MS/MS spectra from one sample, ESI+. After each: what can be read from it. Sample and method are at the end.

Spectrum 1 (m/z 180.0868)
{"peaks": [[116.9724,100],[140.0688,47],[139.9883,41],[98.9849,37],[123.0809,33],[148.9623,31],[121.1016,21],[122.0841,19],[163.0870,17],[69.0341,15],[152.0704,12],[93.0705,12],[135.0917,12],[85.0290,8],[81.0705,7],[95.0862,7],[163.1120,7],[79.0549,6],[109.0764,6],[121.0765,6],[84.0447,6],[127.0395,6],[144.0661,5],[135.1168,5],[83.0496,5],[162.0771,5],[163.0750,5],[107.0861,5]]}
Tentative composition C6H14NO5+. Some main peaks are unassigned, so the spectrum may be mixed. Elutes at 22.1 min.

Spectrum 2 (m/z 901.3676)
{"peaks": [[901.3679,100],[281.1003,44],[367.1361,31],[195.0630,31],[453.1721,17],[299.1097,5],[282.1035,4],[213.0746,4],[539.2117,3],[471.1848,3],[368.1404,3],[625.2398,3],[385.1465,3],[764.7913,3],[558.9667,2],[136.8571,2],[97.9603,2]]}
Likely CC(O)CC(=O)OC(C)CC(=O)OC(C)CC(=O)OC(C)CC(=O)OC(C)CC(=O)OC(C)CC(=O)OC(C)CC(=O)OC(C)CC(=O)OC(C)CC(=O)OC(C)CC(=O)O (C40H62O21, [M+Na]+). Elutes at 22.0 min.
Fragment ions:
- 901.3679 C40H62NaO21+ precursor
- 539.2117 C24H36NaO12+
- 471.1848 C20H32NaO11+
- 453.1721 C29H25O5+
- 281.1003 C12H18NaO6+
- 213.0746 C8H14NaO5+
- 195.0630 C8H12NaO4+
Possible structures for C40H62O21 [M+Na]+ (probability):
- CC(O)CC(=O)OC(C)CC(=O)OC(C)CC(=O)OC(C)CC(=O)OC(C)CC(=O)OC(C)CC(=O)OC(C)CC(=O)OC(C)CC(=O)OC(C)CC(=O)OC(C)CC(=O)O, p=77%
- none of these, p=23%

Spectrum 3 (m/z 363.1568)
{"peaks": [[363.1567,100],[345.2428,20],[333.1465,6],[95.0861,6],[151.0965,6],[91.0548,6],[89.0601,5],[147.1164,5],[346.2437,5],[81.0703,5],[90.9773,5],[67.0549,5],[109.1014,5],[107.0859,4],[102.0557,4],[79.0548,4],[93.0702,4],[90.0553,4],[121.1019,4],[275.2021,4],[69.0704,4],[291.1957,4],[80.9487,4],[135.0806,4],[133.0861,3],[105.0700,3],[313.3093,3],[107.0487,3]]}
Losses from the precursor: CH2O to 333.1465. Small ions: 135.0806 C9H11O+, 133.0861 C6H13O3+, 121.1019 C9H13+, 109.1014 C8H13+, 107.0859 C8H11+, 105.0700 C8H9+, 102.0557 C4H8NO2+, 95.0861 C7H11+, 93.0702 C7H9+, 91.0548 C7H7+, 90.0553 C3H8NO2+, 89.0601 C4H9O2+, 81.0703 C6H9+, 79.0548 C6H7+, 69.0704 C5H9+, 67.0549 C5H7+. Elutes at 22.0 min.

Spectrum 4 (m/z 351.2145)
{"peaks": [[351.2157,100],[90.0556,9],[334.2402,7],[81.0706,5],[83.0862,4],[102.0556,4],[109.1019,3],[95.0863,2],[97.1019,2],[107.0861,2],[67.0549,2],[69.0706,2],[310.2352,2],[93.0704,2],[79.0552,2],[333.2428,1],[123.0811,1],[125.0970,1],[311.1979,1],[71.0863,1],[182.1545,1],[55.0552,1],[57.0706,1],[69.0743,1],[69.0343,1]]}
Tentative composition C18H32NaO5+. The call may need more than this one scan. Elutes at 22.2 min.
Fragment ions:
- 351.2157 C18H32NaO5+ precursor
- 125.0970 C8H13O+
- 123.0811 C8H11O+
- 109.1019 C8H13+
- 107.0861 C8H11+
- 97.1019 C7H13+
- 95.0863 C7H11+
- 93.0704 C7H9+
- 83.0862 C6H11+
- 81.0706 C6H9+
- 79.0552 C6H7+
- 71.0863 C5H11+
- 69.0706 C5H9+
- 69.0343 C4H5O+
- 67.0549 C5H7+
- 57.0706 C4H9+
- 55.0552 C4H7+

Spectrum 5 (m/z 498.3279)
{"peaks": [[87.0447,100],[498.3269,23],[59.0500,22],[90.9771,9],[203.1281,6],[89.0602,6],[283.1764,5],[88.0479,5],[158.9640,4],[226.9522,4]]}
C23H48NO10+; most likely C23H44O10 as [M+NH4]+. No structure assigned. Elutes at 22.0 min.
Fragment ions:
- 498.3269 C23H48NO10+ precursor
- 283.1764 C12H27O7+
- 203.1281 C10H19O4+
- 89.0602 C4H9O2+
- 87.0447 C4H7O2+
- 59.0500 C3H7O+
Possible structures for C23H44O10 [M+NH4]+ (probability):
- CC(COC(C)COC(C)COC(C)COC(C)COC(C)COC(C)COC=O)OC=O (in silico), p=17%
- none of these, p=83%

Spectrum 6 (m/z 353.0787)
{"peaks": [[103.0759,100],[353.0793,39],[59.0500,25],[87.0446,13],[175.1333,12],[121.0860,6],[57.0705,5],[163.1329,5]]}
Likely Diethylene glycol dibenzoate, O=C(OCCOCCOC(=O)c1ccccc1)c1ccccc1 (C18H18O5, [M+K]+). Another ion of the same compound would help confirm this. Elutes at 22.0 min.
Fragment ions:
- 353.0793 C18H18KO5+ precursor
- 103.0759 C5H11O2+
- 87.0446 C4H7O2+
- 59.0500 C3H7O+
- 57.0705 C4H9+

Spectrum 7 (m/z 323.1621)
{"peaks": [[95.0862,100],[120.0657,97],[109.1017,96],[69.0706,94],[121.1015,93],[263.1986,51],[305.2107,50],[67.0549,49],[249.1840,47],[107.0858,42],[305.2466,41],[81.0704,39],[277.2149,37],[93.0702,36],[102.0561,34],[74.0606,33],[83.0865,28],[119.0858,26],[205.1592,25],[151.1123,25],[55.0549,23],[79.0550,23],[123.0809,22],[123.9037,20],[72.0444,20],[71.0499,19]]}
Tentative composition C16H28KO4+. Another ion of the same compound would help confirm this. Elutes at 22.0 min.
Fragment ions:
- 205.1592 C14H21O+
- 151.1123 C10H15O+
- 123.0809 C8H11O+
- 121.1015 C9H13+
- 119.0858 C9H11+
- 109.1017 C8H13+
- 107.0858 C8H11+
- 95.0862 C7H11+
- 93.0702 C7H9+
- 83.0865 C6H11+
- 81.0704 C6H9+
- 79.0550 C6H7+
- 71.0499 C4H7O+
- 69.0706 C5H9+
- 67.0549 C5H7+
- 55.0549 C4H7+

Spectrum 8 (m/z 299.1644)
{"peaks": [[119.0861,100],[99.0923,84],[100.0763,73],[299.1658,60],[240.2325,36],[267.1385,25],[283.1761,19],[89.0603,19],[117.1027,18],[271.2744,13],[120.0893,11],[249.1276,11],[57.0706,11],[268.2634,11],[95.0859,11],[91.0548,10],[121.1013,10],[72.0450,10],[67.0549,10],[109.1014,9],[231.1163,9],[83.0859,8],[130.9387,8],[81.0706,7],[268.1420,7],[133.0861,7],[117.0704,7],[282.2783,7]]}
Tentative composition C19H23O3+. The call may need more than this one scan. Elutes at 22.0 min.

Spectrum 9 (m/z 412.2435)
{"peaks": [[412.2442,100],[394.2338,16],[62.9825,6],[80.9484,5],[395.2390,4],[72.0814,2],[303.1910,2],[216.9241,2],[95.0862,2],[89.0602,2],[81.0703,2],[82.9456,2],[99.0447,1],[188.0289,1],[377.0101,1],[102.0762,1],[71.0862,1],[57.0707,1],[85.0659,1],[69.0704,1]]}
Losses from the precursor: H2O to 394.2338. Small ions: 99.0447 C5H7O2+, 95.0862 C7H11+, 89.0602 C4H9O2+, 81.0703 C6H9+, 72.0814 C4H10N+, 71.0862 C5H11+, 69.0704 C5H9+. Elutes at 22.0 min.

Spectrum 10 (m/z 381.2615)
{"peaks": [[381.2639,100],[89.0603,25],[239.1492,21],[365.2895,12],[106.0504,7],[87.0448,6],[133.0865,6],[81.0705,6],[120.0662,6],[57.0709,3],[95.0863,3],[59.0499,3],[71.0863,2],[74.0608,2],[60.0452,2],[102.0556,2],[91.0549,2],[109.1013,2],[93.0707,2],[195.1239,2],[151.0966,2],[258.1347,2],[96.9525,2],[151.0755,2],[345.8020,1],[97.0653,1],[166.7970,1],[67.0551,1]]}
Tentative composition C20H38NaO5+. Elutes at 22.0 min.
Fragment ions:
- 381.2639 C20H38NaO5+ precursor
- 195.1239 C8H19O5+
- 151.0966 C6H15O4+
- 151.0755 C9H11O2+
- 109.1013 C8H13+
- 97.0653 C6H9O+
- 95.0863 C7H11+
- 93.0707 C7H9+
- 91.0549 C7H7+
- 87.0448 C4H7O2+
- 81.0705 C6H9+
- 71.0863 C5H11+
- 67.0551 C5H7+
- 59.0499 C3H7O+
- 57.0709 C4H9+

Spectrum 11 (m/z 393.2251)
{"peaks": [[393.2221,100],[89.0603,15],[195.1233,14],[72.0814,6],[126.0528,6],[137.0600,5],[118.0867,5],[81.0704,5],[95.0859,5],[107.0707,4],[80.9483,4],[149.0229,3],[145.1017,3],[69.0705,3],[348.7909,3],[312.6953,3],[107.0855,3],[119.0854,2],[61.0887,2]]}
Small ions: 145.1017 C11H13+, 118.0867 C5H12NO2+, 107.0855 C8H11+, 107.0707 C4H11O3+, 95.0859 C7H11+, 89.0603 C4H9O2+, 81.0704 C6H9+, 72.0814 C4H10N+, 69.0705 C5H9+. Elutes at 22.1 min.

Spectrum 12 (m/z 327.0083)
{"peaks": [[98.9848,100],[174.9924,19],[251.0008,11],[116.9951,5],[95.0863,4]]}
Tentative composition C9H19Cl3O4P+. Elutes at 22.1 min.

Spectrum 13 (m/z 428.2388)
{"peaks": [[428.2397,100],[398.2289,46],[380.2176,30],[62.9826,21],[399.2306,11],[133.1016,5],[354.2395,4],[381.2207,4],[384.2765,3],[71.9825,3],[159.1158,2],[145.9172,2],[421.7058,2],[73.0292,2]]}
Losses from the precursor: CH2O to 398.2289. Small ions: 133.1016 C10H13+. Elutes at 22.1 min.

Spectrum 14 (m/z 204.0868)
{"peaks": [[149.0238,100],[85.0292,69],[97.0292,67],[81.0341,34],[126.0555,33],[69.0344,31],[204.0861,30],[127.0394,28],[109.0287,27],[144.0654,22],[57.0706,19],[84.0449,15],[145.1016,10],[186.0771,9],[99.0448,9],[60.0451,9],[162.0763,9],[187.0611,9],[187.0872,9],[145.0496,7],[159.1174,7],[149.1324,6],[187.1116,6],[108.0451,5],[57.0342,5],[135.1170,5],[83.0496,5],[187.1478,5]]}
Composition C8H14NO5+; not identified further. Elutes at 22.0 min.
Fragment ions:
- 204.0861 C8H14NO5+ precursor
- 187.0611 C8H11O5+ (NH3 lost)
- 186.0771 C8H12NO4+ (H2O lost)
- 162.0763 C6H12NO4+ (C2H2O lost)
- 145.0496 C6H9O4+ (C2H5NO lost)
- 144.0654 C6H10NO3+ (C2H4O2 lost)
- 127.0394 C6H7O3+ (C2H7NO2 lost)
- 126.0555 C6H8NO2+ (C2H6O3 lost)
- 109.0287 C6H5O2+ (C2H9NO3 lost)
- 108.0451 C6H6NO+ (C2H8O4 lost)
- 99.0448 C5H7O2+
- 97.0292 C5H5O2+
- 85.0292 C4H5O2+
- 84.0449 C4H6NO+
- 83.0496 C5H7O+
- 81.0341 C5H5O+
- 69.0344 C4H5O+
- 60.0451 C2H6NO+
- 57.0706 C4H9+
- 57.0342 C3H5O+

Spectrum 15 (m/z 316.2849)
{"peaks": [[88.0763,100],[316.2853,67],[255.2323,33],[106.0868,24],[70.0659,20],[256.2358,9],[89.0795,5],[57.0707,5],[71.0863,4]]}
Tentatively N,N-bis(2-hydroxyethyl)tetradecanamide, CCCCCCCCCCCCCC(=O)N(CCO)CCO or a related isomer (C18H37NO3, [M+H]+). Elutes at 22.2 min.
Fragment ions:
- 316.2853 C18H38NO3+ precursor
- 255.2323 C16H31O2+ (C2H7NO lost)
- 106.0868 C4H12NO2+
- 88.0763 C4H10NO+
- 71.0863 C5H11+
- 70.0659 C4H8N+
- 57.0707 C4H9+
Possible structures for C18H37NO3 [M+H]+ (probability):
- N,N-bis(2-hydroxyethyl)tetradecanamide, CCCCCCCCCCCCCC(=O)N(CCO)CCO, p=60%
- 2-(2-hydroxyethylamino)ethyl tetradecanoate, CCCCCCCCCCCCCC(=O)OCCNCCO, p=9%
- none of these, p=31%

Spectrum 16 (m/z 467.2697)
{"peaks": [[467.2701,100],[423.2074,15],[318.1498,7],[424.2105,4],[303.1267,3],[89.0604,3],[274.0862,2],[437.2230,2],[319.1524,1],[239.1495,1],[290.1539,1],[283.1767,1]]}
C31H35N2O2+; most likely C31H34N2O2 as [M+H]+. No structure assigned. Elutes at 22.0 min.
Fragment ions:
- 467.2701 C31H35N2O2+ precursor
- 437.2230 C29H29N2O2+ (C2H6 lost)
- 423.2074 C28H27N2O2+ (C3H8 lost)
- 318.1498 C21H20NO2+
- 303.1267 C20H17NO2+•

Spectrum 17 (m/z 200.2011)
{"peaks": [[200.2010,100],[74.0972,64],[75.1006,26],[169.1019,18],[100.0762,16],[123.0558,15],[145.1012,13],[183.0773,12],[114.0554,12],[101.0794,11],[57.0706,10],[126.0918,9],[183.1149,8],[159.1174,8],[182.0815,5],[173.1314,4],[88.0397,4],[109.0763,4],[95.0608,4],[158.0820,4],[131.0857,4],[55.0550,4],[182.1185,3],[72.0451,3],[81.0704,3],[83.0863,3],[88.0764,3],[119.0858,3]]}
C12H26NO+; most likely C12H25NO as [M+H]+. No structure assigned. Elutes at 22.0 min.

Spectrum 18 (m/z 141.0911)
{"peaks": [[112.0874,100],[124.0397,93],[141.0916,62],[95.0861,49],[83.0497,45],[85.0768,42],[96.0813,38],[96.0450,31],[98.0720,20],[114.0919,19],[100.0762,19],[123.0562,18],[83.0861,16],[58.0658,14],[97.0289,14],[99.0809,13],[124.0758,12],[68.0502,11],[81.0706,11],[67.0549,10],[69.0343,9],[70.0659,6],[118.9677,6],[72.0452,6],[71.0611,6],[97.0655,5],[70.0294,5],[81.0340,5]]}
C8H13O2+; most likely C8H12O2 as [M+H]+. No structure assigned. Elutes at 22.0 min.

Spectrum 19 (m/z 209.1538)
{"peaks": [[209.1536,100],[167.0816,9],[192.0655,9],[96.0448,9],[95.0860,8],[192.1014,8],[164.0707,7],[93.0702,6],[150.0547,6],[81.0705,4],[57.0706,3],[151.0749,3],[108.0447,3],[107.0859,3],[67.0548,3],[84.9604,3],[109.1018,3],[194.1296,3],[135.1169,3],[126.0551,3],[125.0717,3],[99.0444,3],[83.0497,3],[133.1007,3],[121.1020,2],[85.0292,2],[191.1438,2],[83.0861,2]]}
Tentative composition C13H21O2+. Elutes at 22.1 min.

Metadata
Source: Cyrtopodium glutiniferum
Acquired on: Q Exactive Plus
Preparation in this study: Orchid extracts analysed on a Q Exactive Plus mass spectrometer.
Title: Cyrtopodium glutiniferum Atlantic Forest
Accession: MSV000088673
